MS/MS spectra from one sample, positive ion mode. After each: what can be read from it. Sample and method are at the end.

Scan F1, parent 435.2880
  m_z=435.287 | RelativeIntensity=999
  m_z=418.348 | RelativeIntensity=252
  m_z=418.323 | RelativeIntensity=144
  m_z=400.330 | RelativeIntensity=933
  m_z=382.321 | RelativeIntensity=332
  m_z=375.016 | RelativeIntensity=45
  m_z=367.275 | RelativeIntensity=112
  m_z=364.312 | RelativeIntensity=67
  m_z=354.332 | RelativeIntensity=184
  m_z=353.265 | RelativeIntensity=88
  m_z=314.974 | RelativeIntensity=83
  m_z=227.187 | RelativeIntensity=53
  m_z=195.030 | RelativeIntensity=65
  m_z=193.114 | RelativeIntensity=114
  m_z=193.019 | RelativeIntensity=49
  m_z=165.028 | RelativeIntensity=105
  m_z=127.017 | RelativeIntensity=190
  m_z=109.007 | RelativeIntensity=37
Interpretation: Tentative composition C22H44O6P+. Another ion of the same compound would help confirm this. tR 3.3 min.

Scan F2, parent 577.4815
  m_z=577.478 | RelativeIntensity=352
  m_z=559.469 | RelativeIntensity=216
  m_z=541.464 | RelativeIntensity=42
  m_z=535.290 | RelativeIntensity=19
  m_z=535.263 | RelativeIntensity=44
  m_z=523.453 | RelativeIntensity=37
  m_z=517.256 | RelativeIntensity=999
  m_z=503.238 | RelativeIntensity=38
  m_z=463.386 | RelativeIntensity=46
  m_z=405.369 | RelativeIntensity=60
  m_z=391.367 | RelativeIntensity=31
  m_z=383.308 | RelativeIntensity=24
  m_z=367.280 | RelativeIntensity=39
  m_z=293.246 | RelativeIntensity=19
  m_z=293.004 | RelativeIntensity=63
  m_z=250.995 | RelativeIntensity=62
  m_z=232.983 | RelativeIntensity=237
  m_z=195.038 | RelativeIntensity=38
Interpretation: Tentative composition C36H65O5+. A better scan would help confirm this. Some main peaks are unassigned, so the spectrum may be mixed. tR 3.3 min.

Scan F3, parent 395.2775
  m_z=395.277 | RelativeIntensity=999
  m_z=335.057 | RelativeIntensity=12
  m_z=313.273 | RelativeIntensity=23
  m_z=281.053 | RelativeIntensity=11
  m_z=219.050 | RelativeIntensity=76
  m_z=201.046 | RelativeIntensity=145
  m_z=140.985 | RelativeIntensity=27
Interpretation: The ion is C21H40NaO5+. Another ion of the same compound would help confirm this. tR 3.3 min.

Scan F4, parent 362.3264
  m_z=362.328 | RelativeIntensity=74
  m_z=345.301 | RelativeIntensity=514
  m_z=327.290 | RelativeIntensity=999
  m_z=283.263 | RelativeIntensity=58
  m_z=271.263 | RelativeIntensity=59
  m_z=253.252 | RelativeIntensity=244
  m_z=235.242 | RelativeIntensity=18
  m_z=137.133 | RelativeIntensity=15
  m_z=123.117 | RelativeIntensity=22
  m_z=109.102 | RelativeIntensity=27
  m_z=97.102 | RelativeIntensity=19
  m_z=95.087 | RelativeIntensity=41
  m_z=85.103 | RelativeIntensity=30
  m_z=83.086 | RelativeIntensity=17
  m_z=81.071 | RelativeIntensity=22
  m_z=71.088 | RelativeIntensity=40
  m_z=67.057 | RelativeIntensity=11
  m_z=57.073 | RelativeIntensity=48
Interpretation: Likely the lipid MG 17:0 (C20H40O4, [M+NH4]+). Confidence 0.83. tR 3.2 min.
Fragment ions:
  362.328 = C20H44NO4+ precursor
  345.301 = C20H41O4+ loss of NH3
  327.290 = C20H39O3+ loss of H2O + NH3
  283.263 = C18H35O2+ loss of C2H9NO2
  271.263 = C17H35O2+ loss of C3H9NO2
  253.252 = C17H33O+ loss of C3H11NO3
  95.087 = C7H11+

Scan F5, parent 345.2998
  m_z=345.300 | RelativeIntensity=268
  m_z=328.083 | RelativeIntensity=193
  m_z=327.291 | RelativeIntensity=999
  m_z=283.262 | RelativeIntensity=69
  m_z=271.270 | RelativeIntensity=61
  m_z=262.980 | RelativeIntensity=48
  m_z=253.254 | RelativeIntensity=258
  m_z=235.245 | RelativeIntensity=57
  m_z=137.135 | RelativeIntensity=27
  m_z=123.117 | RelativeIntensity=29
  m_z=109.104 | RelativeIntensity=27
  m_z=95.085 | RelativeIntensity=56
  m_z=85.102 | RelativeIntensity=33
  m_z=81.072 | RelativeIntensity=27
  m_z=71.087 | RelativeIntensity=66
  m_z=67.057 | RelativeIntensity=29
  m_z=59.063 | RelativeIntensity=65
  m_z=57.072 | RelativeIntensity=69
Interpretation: A weak lead: MG 17:0, C20H40O4, [M+H]+. Confidence 0.61. tR 3.2 min.
Fragment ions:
  345.300 = C20H41O4+ precursor
  327.291 = C20H39O3+ loss of H2O
  283.262 = C18H35O2+ loss of C2H6O2
  253.254 = C17H33O+ loss of C3H8O3
  95.085 = C7H11+
  71.087 = C5H11+

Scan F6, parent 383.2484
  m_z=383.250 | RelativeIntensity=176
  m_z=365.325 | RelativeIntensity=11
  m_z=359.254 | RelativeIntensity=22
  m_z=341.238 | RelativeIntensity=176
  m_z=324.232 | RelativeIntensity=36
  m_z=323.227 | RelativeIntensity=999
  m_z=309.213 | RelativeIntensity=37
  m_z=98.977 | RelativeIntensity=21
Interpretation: Mass differences fit C2H2O to 341.238, C2H4O2 to 323.227. tR 3.3 min.

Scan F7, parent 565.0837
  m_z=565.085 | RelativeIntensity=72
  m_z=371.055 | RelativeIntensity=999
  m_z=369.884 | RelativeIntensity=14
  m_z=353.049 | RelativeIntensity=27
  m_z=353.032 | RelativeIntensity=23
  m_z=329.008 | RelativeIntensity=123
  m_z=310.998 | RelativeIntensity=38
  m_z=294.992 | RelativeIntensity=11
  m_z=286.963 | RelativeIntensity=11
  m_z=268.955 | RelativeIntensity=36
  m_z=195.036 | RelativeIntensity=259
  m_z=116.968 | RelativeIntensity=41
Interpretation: Candidate ion formulas, none certain: C16H27N2O16P2+, score 0.13. tR 3.2 min.

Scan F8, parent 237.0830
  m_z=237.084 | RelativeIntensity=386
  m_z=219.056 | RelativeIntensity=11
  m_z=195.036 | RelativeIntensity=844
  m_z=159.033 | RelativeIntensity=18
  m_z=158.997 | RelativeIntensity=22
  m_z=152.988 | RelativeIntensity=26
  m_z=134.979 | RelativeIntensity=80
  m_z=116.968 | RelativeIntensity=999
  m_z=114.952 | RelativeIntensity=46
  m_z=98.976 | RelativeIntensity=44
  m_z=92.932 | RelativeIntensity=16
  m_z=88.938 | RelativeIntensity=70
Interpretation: Reads as calcium adduct ion (CaC8H21O3S+). Confidence 0.93. tR 3.2 min.

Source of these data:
Source: Homo sapiens
Material: fasted plasma
Method: positive mode QTOF
Clinical group: bipolar disorder (type I)
Study: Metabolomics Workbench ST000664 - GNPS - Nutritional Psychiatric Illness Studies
